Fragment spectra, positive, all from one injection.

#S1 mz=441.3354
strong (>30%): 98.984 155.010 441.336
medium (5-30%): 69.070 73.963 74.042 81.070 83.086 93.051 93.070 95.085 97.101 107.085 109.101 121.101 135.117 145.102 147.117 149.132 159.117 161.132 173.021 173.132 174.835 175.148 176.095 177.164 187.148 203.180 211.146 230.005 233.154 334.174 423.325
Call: The ion is C29H45O3+. This scan alone may not settle the call. Some main peaks are unassigned, so the spectrum may be mixed. Eluted at 6.0 min.

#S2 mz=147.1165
strong (>30%): 105.070 [C8H9+ (loss of C3H6)] 119.085 [C9H11+ (loss of C2H4)] 123.964 147.117 [C11H15+ (precursor)]
medium (5-30%): 64.928 67.054 [C5H7+ (loss of C6H8)] 91.054 [C7H7+ (loss of C4H8)] 105.954 124.015
weak (<5%): 106.073
Call: Tentative composition C11H15+. Confidence 0.89. Eluted at 5.8 min.

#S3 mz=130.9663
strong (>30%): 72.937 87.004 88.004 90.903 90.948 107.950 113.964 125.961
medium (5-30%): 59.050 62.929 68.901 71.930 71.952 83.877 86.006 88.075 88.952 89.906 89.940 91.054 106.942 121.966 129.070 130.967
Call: Likely inorganic or metal-containing ion. Confidence 0.80. Eluted at 5.8 min.

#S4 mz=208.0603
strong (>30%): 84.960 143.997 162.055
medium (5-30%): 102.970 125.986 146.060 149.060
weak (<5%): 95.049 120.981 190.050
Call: Ion C10H10NO4+, likely [M+H]+ of C10H9NO4; structure open. Some main peaks are unassigned, so the spectrum may be mixed. Eluted at 5.6 min.

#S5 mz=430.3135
strong (>30%): 75.026 [C3H7S+] 92.053 [C3H10NS+] 430.312 [C27H44NOS+ (precursor)]
medium (5-30%): 107.085 [C8H11+] 121.101 [C9H13+] 135.116 [C10H15+] 147.117 [C11H15+] 159.117 [C12H15+] 174.095 [C8H16NOS+] 215.180 [C16H23+] 321.258 [C24H33+] 339.268 [C24H35O+ (loss of C3H9NS)]
weak (<5%): 81.070 93.070 [C7H9+] 95.085 [C7H11+] 119.086 187.149 215.058 244.170 264.756 272.207 352.321 376.295 382.310 [C26H40NO+ (loss of CH4S)]
Call: Ion C27H44NOS+, likely [M+H-2H2O]+ of C27H47NO3S; structure open. Confidence 0.79. Eluted at 5.9 min.
Chance of each structure for C27H47NO3S [M+H-2H2O]+: CSCCNC(=O)CCC(C)C1CCC2C3C(O)CC4CC(O)CCC4(C)C3CCC12C: 0.24; CSCCNC(=O)CCC(C)C1CCC2C3CC(O)C4CC(O)CCC4(C)C3CCC12C (in silico): 0.11; CSCCNC(=O)CCC(C)C1CCC2C3CCC4CC(O)CCC4(C)C3CC(O)C12C: 0.04; not listed: 0.61

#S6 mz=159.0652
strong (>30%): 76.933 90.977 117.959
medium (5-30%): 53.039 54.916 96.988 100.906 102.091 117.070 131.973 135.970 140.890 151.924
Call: Likely inorganic or metal-containing ion. Confidence 0.80. Eluted at 5.7 min.

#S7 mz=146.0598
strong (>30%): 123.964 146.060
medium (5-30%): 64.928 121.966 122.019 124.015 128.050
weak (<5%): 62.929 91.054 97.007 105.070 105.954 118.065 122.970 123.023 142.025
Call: The ion is C9H8NO+. Eluted at 5.6 min.

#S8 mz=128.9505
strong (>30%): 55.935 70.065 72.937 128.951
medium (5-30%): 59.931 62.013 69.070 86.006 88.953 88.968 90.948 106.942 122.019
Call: Probably not a sample metabolite as such: iron adduct ion, FeC2H3NO2+. This scan alone may not settle the call. Confidence 0.95. Eluted at 5.9 min.

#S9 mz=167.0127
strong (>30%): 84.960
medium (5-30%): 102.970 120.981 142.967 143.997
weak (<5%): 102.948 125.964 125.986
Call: Likely inorganic or metal-containing ion. Confidence 0.80. Eluted at 5.9 min.

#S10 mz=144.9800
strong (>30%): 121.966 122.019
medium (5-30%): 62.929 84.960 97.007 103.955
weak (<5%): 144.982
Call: Likely inorganic or metal-containing ion. Confidence 0.80. Eluted at 5.9 min.

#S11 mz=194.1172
strong (>30%): 135.044 [C8H7O2+ (loss of C3H9N)] 194.117 [C11H16NO2+ (precursor)]
medium (5-30%): 58.066 [C3H8N+] 71.952 81.070 [C6H9+] 111.968 112.978 129.979 130.989 135.117 [C10H15+ (loss of CHNO2)] 148.977
weak (<5%): 93.070 107.049 [C7H7O+ (loss of C4H9NO)] 112.967 130.966 136.048 177.127
Call: Ion C11H16NO2+, likely [M]+ of C11H16NO2; structure open. Confidence 0.80. Eluted at 5.8 min.
Chance of each structure for C11H16NO2 [M]+: (4-carboxyphenyl)methyl-trimethylazanium, C[N+](C)(C)Cc1ccc(C(=O)O)cc1: 0.48; (3-carboxyphenyl)methyl-trimethylazanium, C[N+](C)(C)Cc1cccc(C(=O)O)c1: 0.03; not listed: 0.49

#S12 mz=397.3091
strong (>30%): 397.309 [C27H41O2+ (precursor)]
medium (5-30%): 95.086 [C7H11+] 97.101 [C7H13+] 105.070 [C8H9+] 107.086 [C8H11+] 109.101 [C8H13+] 123.117 [C9H15+] 133.100 [C10H13+] 135.116 [C10H15+] 145.101 [C11H13+] 147.117 [C11H15+] 159.116 [C12H15+] 161.132 [C12H17+] 173.133 [C13H17+] 241.194 [C18H25+] 242.198
Call: Tentative composition C27H41O2+. Confidence 0.87. Eluted at 5.8 min.
Chance of each structure: 3beta,7alpha-Dihydroxy-5-cholestenoate, CC(CCCC(C)C1CCC2C3C(O)C=C4CC(O)CCC4(C)C3CCC12C)C(=O)O as [M+H-2H2O]+: 0.07; C=C(C)C=CC(O)C(C)C1CCC2C3CC(=O)C45CC4CCC5(C)C3CCC12C as [M+H]+: 0.03; not listed: 0.90

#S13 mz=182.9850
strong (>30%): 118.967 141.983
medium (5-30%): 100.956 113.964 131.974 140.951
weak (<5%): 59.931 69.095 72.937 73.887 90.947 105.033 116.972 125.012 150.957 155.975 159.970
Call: Likely inorganic or metal-containing ion. Confidence 0.80. Eluted at 5.9 min.

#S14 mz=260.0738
strong (>30%): 245.050 [C13H11NO2S+•] 260.074 [C14H14NO2S+ (precursor)]
medium (5-30%): 228.048 [C13H10NOS+ (loss of CH4O)] 246.054
Call: Tentative composition C14H14NO2S+. Confidence 0.53. Eluted at 5.7 min.

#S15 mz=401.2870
strong (>30%): 115.036 [C3H8NaO3+] 401.287 [C20H42NaO6+ (precursor)]
medium (5-30%): 383.331
weak (<5%): 64.024 69.024 69.070 [C5H9+] 93.070 [C7H9+] 109.101 [C8H13+] 134.050 147.116 [C11H15+] 148.193 159.116 [C12H15+] 175.980
Call: Ion C20H42NaO6+, likely [M+Na]+ of C20H42O6; structure open. Confidence 0.82. Eluted at 6.0 min.

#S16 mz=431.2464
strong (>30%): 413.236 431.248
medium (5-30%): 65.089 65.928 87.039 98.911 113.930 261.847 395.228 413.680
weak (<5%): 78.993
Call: Mass differences fit H2O to 413.236. Ranked ion formulas (unconfirmed): C23H35N4O2S+ (40% of fragment height). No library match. Eluted at 5.8 min.

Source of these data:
Species: Rattus norvegicus
Acquired on: Q Exactive
Sample: material: cecum; setting: site NY; method: C18 reverse phase, positive mode, Q Exactive; extract: 50% MeOH
Project: CMI - SEED - Cecum Metabolomics
